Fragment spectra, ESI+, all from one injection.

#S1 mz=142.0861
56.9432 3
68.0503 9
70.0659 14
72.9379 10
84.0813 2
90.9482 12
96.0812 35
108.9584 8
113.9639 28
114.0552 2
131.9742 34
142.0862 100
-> Best ion formula, uncertain: C7H12NO2+. Elutes at 143 s.

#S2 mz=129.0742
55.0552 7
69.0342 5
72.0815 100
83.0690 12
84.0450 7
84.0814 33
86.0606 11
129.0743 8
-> Mass differences fit CH2O2 to 83.0690. Formula: undetermined. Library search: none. Elutes at 139 s.

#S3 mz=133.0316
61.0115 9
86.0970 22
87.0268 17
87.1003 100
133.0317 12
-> Mass differences fit CH2O2 to 87.0268. Formula: undetermined. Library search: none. Elutes at 147 s.

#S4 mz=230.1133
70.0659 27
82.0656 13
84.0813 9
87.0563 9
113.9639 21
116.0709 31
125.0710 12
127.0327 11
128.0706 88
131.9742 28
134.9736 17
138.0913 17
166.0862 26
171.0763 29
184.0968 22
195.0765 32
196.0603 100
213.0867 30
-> C9H16N3O4+; most likely C9H15N3O4 as [M+H]+. No structure assigned. Class: Carboxylic acids and derivatives. Estimated probability 0.94. Elutes at 127 s.
Fragment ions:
70.0659 C4H8N+
82.0656 C5H8N+
84.0813 C5H10N+
87.0563 C3H7N2O+
116.0709 C5H10NO2+
125.0710 C6H9N2O+
128.0706 C6H10NO2+
138.0913 C8H12NO+
171.0763 C7H11N2O3+
195.0765 C9H11N2O3+
213.0867 C9H13N2O4+
Candidates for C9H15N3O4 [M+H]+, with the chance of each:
asparagylproline, NC(=O)CC(N)C(=O)N1CCCC1C(=O)O (0.36)
something else (0.64)

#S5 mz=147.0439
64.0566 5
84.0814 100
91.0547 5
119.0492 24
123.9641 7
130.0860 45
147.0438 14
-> Mass differences fit CO to 119.0492. Fragments with one fitting formula: 91.0547 C7H7+, 84.0814 C5H10N+. Formula: undetermined. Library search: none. Elutes at 150 s.

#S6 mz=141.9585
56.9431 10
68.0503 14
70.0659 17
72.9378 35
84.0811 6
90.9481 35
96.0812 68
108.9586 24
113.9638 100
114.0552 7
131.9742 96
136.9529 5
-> Reads as inorganic or metal-containing ion. Estimated probability 0.80. Elutes at 145 s.

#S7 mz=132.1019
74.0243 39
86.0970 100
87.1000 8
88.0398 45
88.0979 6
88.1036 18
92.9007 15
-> C6H14NO2+; most likely C6H13NO2 as [M+H]+. No structure assigned. Estimated probability 0.70. Elutes at 149 s.
Fragment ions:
74.0243 C2H4NO2+
86.0970 C5H12N+
88.0398 C3H6NO2+

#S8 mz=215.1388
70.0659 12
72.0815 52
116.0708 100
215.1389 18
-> [M+H]+ of C10H18N2O3; probably Valylproline, CC(C)C(N)C(=O)N1CCCC1C(=O)O or a near isomer. Class: Carboxylic acids and derivatives. Estimated probability 0.77. Elutes at 152 s.
Fragment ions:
70.0659 C4H8N+
72.0815 C4H10N+
116.0708 C5H10NO2+
215.1389 C10H19N2O3+ (precursor)
Candidates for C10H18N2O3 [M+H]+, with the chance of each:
Valylproline, CC(C)C(N)C(=O)N1CCCC1C(=O)O (0.77)
something else (0.23)

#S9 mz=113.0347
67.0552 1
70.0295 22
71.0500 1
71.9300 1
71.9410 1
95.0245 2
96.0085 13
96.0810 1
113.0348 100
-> Tentatively Uracil, O=c1cc[nH]c(=O)[nH]1 (C4H4N2O2, [M+H]+). Estimated probability 0.62. Elutes at 142 s.
Fragment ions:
70.0295 C3H4NO+
95.0245 C4H3N2O+
96.0085 C4H2NO2+
113.0348 C4H5N2O2+ (precursor)
Candidates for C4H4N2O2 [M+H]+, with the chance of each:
Uracil, O=c1cc[nH]c(=O)[nH]1 (0.62)
something else (0.38)

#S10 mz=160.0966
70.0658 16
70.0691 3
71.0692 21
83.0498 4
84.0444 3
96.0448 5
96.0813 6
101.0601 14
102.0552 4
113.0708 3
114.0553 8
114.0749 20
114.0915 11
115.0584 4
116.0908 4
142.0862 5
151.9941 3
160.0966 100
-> Ion formula C7H14NO3+; adduct and structure open. Estimated probability 0.97. Elutes at 115 s.
Fragment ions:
70.0658 C4H8N+
83.0498 C5H7O+
84.0444 C4H6NO+
96.0448 C5H6NO+
96.0813 C6H10N+
101.0601 C5H9O2+
102.0552 C4H8NO2+
114.0553 C5H8NO2+
114.0915 C6H12NO+
142.0862 C7H12NO2+
160.0966 C7H14NO3+ (precursor)

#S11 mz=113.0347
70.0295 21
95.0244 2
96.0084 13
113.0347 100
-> Likely Uracil, O=c1cc[nH]c(=O)[nH]1 (C4H4N2O2, [M+H]+). Class: Diazines. Estimated probability 0.80. Elutes at 131 s.
Fragment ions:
70.0295 C3H4NO+
95.0244 C4H3N2O+
96.0084 C4H2NO2+
113.0347 C4H5N2O2+ (precursor)
Candidates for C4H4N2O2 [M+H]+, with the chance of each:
Uracil, O=c1cc[nH]c(=O)[nH]1 (0.80)
something else (0.20)

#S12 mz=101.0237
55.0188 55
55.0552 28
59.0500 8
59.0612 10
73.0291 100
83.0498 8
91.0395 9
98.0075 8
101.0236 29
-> Mass differences fit CO to 73.0291, CH2O2 to 55.0188. Formula: undetermined. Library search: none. Elutes at 148 s.

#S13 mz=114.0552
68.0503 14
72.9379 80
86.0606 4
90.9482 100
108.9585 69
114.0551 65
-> Best ion formula, uncertain: C5H8NO2+. This scan alone may not settle the call. Some main peaks are unassigned, so the spectrum may be mixed. Elutes at 144 s.

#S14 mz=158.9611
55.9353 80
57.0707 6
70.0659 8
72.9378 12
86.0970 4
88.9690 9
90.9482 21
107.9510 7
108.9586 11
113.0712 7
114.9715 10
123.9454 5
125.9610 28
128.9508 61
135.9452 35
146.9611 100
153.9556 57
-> Reads as inorganic or metal-containing ion. Estimated probability 0.80. Elutes at 143 s.

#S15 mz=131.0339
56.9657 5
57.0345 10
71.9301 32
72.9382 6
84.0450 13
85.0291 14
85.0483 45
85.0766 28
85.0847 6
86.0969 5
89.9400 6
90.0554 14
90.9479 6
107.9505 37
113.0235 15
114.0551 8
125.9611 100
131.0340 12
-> Best ion formula, uncertain: C5H7O4+. Some main peaks are unassigned, so the spectrum may be mixed. Elutes at 147 s.

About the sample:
MS platform: Q Exactive
Run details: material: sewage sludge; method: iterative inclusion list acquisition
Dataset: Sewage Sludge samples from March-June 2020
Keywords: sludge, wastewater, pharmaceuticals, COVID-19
